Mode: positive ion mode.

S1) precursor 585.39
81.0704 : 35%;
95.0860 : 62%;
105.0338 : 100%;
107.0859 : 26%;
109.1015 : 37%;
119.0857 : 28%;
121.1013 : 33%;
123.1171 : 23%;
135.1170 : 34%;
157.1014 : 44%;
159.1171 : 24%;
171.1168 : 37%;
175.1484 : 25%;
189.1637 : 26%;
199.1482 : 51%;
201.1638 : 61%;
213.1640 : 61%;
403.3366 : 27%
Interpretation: Low-mass fragments fit 171.1168 C13H15+, 159.1171 C12H15+, 157.1014 C12H13+, 119.0857 C9H11+, 109.1015 C8H13+, 107.0859 C8H11+, 95.0860 C7H11+, 81.0704 C6H9+. Formula: undetermined. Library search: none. RT 5.1 min.

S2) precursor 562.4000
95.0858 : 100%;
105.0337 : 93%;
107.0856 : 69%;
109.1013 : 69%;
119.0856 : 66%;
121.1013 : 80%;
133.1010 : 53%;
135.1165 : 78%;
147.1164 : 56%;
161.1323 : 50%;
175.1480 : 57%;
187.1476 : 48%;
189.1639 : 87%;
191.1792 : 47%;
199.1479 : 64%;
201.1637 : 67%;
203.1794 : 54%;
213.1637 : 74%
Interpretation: Low-mass fragments fit 161.1323 C12H17+, 119.0856 C9H11+, 109.1013 C8H13+, 107.0856 C8H11+, 95.0858 C7H11+. Formula: undetermined. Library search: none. RT 5.0 min.

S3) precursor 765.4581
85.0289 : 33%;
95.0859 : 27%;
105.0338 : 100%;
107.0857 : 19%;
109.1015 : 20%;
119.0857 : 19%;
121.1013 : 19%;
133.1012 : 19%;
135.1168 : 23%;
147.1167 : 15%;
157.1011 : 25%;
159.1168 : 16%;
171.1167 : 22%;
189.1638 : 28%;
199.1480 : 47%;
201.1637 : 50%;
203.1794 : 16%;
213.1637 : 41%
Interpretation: Low-mass fragments fit 171.1167 C13H15+, 159.1168 C12H15+, 157.1011 C12H13+, 119.0857 C9H11+, 109.1015 C8H13+, 107.0857 C8H11+, 95.0859 C7H11+, 85.0289 C4H5O2+. Formula: undetermined. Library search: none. RT 5.1 min.

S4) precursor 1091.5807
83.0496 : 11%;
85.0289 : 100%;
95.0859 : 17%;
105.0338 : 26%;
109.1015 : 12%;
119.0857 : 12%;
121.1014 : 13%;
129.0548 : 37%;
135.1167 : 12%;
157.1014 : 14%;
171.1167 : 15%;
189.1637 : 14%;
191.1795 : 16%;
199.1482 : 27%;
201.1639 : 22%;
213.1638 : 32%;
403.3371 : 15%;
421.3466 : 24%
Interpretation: Low-mass fragments fit 171.1167 C13H15+, 157.1014 C12H13+, 129.0548 C6H9O3+, 119.0857 C9H11+, 109.1015 C8H13+, 95.0859 C7H11+, 85.0289 C4H5O2+, 83.0496 C5H7O+. Formula: undetermined. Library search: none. RT 5.1 min.

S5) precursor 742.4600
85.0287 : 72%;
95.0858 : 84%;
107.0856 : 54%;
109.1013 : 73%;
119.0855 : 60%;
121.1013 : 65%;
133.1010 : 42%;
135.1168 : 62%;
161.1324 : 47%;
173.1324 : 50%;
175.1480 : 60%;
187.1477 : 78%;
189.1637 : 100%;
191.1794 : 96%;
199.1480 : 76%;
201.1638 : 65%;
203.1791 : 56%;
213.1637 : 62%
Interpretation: C43H65O10+; most likely C43H64O10 as [M+H]+. No structure assigned. Class: Prenol lipids. The selected precursor is its M+1 isotope peak. (p = 0.84). RT 5.0 min.

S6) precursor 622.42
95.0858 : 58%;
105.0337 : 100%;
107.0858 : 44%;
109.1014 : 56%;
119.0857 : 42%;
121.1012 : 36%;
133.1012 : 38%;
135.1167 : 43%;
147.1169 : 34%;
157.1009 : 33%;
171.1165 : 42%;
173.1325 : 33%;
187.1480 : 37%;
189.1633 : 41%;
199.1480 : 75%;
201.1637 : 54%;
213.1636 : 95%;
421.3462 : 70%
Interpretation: Tentative composition C39H57O6+. The selected precursor is its M+1 isotope peak. (p = 0.78). RT 5.1 min.

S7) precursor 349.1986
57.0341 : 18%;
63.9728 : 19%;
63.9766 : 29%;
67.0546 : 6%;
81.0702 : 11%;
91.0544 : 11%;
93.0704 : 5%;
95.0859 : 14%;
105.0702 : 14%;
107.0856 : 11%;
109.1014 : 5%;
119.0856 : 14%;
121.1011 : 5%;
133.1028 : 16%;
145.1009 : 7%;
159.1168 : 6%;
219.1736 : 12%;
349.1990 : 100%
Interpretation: Low-mass fragments fit 159.1168 C12H15+, 145.1009 C11H13+, 119.0856 C9H11+, 109.1014 C8H13+, 107.0856 C8H11+, 105.0702 C8H9+, 95.0859 C7H11+, 93.0704 C7H9+, 91.0544 C7H7+, 81.0702 C6H9+, 67.0546 C5H7+, 57.0341 C3H5O+. Often a marker: 91.0544 (benzyl or tropylium); isomers are possible. Formula: undetermined. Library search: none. RT 5.1 min.

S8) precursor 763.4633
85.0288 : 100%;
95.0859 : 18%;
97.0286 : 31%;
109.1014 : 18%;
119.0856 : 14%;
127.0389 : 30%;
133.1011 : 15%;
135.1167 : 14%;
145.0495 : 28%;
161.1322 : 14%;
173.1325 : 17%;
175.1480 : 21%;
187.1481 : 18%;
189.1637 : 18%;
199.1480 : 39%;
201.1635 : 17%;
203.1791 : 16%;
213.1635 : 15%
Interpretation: Low-mass fragments fit 173.1325 C13H17+, 161.1322 C12H17+, 145.0495 C6H9O4+, 127.0389 C6H7O3+, 119.0856 C9H11+, 109.1014 C8H13+, 97.0286 C5H5O2+, 95.0859 C7H11+, 85.0288 C4H5O2+. Formula: undetermined. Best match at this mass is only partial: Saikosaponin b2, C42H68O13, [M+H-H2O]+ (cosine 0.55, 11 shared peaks). RT 5.0 min.

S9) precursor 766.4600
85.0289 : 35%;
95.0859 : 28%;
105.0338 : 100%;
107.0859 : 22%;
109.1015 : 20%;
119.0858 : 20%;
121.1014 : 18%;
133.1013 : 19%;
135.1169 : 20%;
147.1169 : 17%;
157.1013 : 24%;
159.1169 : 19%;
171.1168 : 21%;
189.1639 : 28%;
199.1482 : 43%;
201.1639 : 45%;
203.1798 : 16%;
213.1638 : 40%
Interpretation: Low-mass fragments fit 171.1168 C13H15+, 159.1169 C12H15+, 157.1013 C12H13+, 119.0858 C9H11+, 109.1015 C8H13+, 107.0859 C8H11+, 95.0859 C7H11+, 85.0289 C4H5O2+. Formula: undetermined. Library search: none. RT 5.1 min.

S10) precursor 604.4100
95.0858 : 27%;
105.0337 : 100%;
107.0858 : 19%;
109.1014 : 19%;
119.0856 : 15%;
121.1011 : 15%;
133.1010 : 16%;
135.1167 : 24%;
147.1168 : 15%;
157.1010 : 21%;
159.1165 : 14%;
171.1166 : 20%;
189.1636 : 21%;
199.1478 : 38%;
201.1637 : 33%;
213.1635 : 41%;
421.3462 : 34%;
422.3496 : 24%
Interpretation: Low-mass fragments fit 171.1166 C13H15+, 159.1165 C12H15+, 157.1010 C12H13+, 119.0856 C9H11+, 109.1014 C8H13+, 107.0858 C8H11+, 95.0858 C7H11+. Formula: undetermined. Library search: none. RT 5.0 min.

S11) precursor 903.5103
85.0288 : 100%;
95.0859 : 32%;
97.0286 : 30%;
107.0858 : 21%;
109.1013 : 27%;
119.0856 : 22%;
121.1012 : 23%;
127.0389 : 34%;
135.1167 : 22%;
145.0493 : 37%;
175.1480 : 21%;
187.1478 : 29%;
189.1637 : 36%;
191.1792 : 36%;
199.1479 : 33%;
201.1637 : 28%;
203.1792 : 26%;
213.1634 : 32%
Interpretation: Low-mass fragments fit 127.0389 C6H7O3+, 119.0856 C9H11+, 109.1013 C8H13+, 107.0858 C8H11+, 97.0286 C5H5O2+, 95.0859 C7H11+, 85.0288 C4H5O2+. Formula: undetermined. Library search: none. RT 5.0 min.

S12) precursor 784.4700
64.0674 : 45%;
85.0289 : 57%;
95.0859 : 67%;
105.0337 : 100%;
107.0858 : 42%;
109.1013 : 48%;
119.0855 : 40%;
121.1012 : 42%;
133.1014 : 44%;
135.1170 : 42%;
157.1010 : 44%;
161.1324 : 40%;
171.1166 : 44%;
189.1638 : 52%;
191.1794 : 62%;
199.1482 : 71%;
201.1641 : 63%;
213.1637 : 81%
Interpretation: Low-mass fragments fit 171.1166 C13H15+, 161.1324 C12H17+, 157.1010 C12H13+, 119.0855 C9H11+, 109.1013 C8H13+, 107.0858 C8H11+, 95.0859 C7H11+, 85.0289 C4H5O2+. Formula: undetermined. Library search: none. RT 5.1 min.

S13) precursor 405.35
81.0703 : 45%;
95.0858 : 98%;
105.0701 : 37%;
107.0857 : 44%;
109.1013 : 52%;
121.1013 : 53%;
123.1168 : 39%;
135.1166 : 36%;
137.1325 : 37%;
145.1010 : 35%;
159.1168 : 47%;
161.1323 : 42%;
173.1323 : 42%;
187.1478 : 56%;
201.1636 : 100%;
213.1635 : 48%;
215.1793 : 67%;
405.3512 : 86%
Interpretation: Low-mass fragments fit 173.1323 C13H17+, 161.1323 C12H17+, 159.1168 C12H15+, 145.1010 C11H13+, 137.1325 C10H17+, 109.1013 C8H13+, 107.0857 C8H11+, 105.0701 C8H9+, 95.0858 C7H11+, 81.0703 C6H9+. Formula: undetermined. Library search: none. RT 5.0 min.

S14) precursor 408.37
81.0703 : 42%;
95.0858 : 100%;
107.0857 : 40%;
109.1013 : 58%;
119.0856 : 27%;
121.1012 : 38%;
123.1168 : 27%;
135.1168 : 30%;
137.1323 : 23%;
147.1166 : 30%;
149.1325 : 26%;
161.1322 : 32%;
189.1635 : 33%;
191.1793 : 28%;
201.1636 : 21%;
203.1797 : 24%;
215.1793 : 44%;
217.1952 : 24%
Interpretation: Composition C30H47+; not identified further. The selected precursor is its M+1 isotope peak. (p = 0.94). RT 5.1 min.

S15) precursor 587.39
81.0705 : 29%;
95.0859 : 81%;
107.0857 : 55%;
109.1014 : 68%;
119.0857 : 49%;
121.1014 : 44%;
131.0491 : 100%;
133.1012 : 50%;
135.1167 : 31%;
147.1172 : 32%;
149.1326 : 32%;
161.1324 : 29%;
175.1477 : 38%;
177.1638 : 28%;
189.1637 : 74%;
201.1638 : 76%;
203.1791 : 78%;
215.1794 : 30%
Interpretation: Low-mass fragments fit 161.1324 C12H17+, 149.1326 C11H17+, 119.0857 C9H11+, 109.1014 C8H13+, 107.0857 C8H11+, 95.0859 C7H11+. Formula: undetermined. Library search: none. RT 4.9 min.

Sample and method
Organism: Euphorbiaceae
Instrument: Q-Exactive Plus
Study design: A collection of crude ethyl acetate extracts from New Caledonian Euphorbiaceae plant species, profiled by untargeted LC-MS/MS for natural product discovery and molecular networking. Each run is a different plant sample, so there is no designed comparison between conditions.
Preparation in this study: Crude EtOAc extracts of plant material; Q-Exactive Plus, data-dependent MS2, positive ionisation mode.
Method: Q-Exactive Plus, ddMS2, positive mode
Extract: ethyl acetate
Setting: New Caledonia
Material: plant crude extract
Title: New Caledonian Euphorbiaceae part1
Tags: euphorbiaceae, new-caledonia
Repository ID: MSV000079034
